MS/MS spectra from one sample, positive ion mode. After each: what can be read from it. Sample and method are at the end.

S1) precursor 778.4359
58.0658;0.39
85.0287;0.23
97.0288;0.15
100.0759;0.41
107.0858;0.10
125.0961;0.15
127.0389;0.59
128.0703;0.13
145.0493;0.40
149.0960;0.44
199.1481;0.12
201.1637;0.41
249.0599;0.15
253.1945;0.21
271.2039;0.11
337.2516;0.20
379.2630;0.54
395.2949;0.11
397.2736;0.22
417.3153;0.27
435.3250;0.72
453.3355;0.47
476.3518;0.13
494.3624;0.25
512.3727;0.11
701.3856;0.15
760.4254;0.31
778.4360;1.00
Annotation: Best ion formula, uncertain: C39H65NNaO13+. This ion alone may not settle the call. (p = 0.57). Elutes at 6.2 min.
Peak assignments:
- 58.0658 C3H8N+
- 85.0287 C4H5O2+
- 97.0288 C5H5O2+
- 100.0759 C5H10NO+
- 107.0858 C8H11+
- 125.0961 C8H13O+
- 127.0389 C6H7O3+
- 128.0703 C6H10NO2+
- 145.0493 C6H9O4+
- 149.0960 C10H13O+
- 199.1481 C15H19+
- 201.1637 C15H21+
- 249.0599 C9H13O8+
- 253.1945 C19H25+
- 271.2039 C17H28NaO+
- 395.2949 C27H39O2+
- 476.3518 C30H47NNaO2+
- 701.3856 C37H58NaO11+ loss of C2H7NO2
- 760.4254 C39H63NNaO12+ loss of H2O
- 778.4360 precursor

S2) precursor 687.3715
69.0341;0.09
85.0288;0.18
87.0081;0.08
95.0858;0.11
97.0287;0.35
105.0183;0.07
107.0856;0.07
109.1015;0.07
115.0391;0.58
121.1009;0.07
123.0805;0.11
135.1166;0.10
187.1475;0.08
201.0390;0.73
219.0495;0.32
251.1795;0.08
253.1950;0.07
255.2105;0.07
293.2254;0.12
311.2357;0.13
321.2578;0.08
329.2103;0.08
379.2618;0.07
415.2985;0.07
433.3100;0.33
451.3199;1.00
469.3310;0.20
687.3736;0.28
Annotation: Best ion formula, uncertain: C38H55O11+. (p = 0.76). Elutes at 6.2 min.
Peak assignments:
- 69.0341 C4H5O+
- 85.0288 C4H5O2+
- 87.0081 C3H3O3+
- 95.0858 C7H11+
- 97.0287 C5H5O2+
- 105.0183 C3H5O4+
- 107.0856 C8H11+
- 109.1015 C8H13+
- 115.0391 C5H7O3+
- 123.0805 C8H11O+
- 135.1166 C10H15+
- 187.1475 C14H19+
- 201.0390 C8H9O6+
- 219.0495 C8H11O7+
- 251.1795 C19H23+
- 253.1950 C19H25+
- 255.2105 C19H27+
- 293.2254 C22H29+
- 311.2357 C22H31O+
- 321.2578 C24H33+
- 329.2103 C21H29O3+
- 379.2618 C26H35O2+
- 415.2985 C30H39O+
- 433.3100 C30H41O2+
- 451.3199 C30H43O3+
- 469.3310 C30H45O4+
- 687.3736 precursor

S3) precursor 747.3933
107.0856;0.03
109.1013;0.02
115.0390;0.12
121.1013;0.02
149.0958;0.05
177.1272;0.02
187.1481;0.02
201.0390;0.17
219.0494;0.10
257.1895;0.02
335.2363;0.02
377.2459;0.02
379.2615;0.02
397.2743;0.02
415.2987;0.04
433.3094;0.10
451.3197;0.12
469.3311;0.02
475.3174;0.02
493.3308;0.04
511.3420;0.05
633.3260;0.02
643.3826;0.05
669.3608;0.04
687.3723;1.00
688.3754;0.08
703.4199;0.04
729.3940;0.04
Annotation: Ion C40H59O13+, likely [M+H]+ of C40H58O13; structure open. (p = 0.87). Elutes at 6.2 min.
Peak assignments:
- 115.0390 C5H7O3+
- 149.0958 C10H13O+
- 201.0390 C8H9O6+
- 219.0494 C8H11O7+
- 415.2987 C30H39O+
- 433.3094 C30H41O2+
- 451.3197 C30H43O3+
- 511.3420 C32H47O5+
- 643.3826 C37H55O9+ loss of C3H4O4
- 687.3723 C38H55O11+ loss of C2H4O2

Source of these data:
Sample origin: Actaea racemosa
Acquired on: Orbitrap Fusion
Sample: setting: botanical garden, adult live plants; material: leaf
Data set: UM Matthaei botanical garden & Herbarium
